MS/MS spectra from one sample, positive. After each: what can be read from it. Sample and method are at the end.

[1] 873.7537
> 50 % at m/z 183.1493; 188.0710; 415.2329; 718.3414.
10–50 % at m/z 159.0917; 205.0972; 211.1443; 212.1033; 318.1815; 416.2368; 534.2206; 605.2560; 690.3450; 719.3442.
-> Small ions: 159.0917 C10H11N2+. Often a marker: 159.0917 (tryptophan immonium); isomers are possible. No formula scored well. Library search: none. tR 4.6 min.

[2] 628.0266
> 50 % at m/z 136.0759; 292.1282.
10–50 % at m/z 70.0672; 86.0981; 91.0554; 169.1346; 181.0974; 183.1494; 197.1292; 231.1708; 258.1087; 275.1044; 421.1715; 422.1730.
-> Small ions: 169.1346 C9H17N2O+, 91.0554 C7H7+. No formula scored well. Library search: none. tR 4.9 min.

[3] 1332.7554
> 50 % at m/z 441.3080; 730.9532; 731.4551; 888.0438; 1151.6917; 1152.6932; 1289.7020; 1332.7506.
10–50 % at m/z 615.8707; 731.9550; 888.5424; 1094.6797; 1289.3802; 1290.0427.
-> Neutral losses: C6H12O6 to 1152.6932. No formula scored well. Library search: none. tR 5.1 min.

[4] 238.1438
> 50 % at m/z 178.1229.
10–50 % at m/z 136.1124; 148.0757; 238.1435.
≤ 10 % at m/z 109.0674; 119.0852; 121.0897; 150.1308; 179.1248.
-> Likely formula C13H19NO3 ([M+H]+, ion C13H20NO3+). (p = 0.86). tR 5.4 min.
Fragment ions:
  119.0852 C9H11+ loss of C4H9NO3
  136.1124 C9H14N+ loss of C4H6O3
  148.0757 C9H10NO+ loss of C4H10O2
  178.1229 C11H16NO+ loss of C2H4O2
  238.1435 precursor

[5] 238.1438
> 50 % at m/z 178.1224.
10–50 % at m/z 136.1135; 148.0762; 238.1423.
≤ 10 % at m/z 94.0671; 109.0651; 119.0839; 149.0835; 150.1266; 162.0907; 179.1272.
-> Ion formula C13H20NO3+; adduct and structure open. This scan alone may not settle the call. tR 5.5 min.

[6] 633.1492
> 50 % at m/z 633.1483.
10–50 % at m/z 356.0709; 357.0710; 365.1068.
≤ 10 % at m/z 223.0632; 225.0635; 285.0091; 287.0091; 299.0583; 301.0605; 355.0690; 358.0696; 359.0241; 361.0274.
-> Likely siloxane background ion. This scan alone may not settle the call. (p = 0.93). tR 9.5 min.

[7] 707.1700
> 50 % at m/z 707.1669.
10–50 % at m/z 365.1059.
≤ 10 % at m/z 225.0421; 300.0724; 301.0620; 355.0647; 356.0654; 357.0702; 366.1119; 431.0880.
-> Likely siloxane background ion. This scan alone may not settle the call. (p = 0.93). tR 10.0 min.

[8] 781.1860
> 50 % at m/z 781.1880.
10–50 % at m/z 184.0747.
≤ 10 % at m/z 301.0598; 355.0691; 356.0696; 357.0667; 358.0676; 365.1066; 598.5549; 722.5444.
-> Likely siloxane background ion. This scan alone may not settle the call. (p = 0.93). tR 10.4 min.

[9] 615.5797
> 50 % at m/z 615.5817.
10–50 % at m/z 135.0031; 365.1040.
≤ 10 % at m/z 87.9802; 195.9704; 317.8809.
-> Likely inorganic or metal-containing ion. This scan alone may not settle the call. (p = 0.78). tR 11.8 min.

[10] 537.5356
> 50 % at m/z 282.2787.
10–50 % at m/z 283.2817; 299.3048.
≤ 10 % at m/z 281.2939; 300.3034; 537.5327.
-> Ion formula C34H69N2O2+; adduct and structure open. This scan alone may not settle the call. tR 11.9 min.

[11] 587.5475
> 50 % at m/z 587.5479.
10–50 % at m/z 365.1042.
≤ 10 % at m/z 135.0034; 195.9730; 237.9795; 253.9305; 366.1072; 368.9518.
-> Likely inorganic or metal-containing ion. This scan alone may not settle the call. (p = 0.78). tR 13.1 min.

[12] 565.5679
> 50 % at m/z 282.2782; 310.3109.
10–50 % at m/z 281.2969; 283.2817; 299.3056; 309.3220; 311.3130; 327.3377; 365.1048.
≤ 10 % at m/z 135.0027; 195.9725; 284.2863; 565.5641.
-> Ion formula probably C36H73N2O2+. The call may need more than this one scan. tR 13.1 min.

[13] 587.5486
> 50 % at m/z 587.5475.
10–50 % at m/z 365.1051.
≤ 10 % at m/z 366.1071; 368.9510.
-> Ion formula C36H72N2NaO2+; adduct and structure open. This ion alone may not settle the call. tR 13.1 min.

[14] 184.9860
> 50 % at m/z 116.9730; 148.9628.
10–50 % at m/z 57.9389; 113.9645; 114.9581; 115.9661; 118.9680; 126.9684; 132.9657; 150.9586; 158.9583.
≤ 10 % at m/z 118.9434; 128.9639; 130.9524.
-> Likely inorganic or metal-containing ion. (p = 0.80). tR 13.2 min.

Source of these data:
Source given for the study: food metagenome
Acquired on: maXis
Preparation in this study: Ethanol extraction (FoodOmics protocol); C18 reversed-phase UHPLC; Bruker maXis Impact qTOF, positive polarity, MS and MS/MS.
Extract: ethanol
Material: yogurt
Method: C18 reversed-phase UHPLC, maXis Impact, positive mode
Project: Sytem wide MS class 2018 FoodOmics - Full
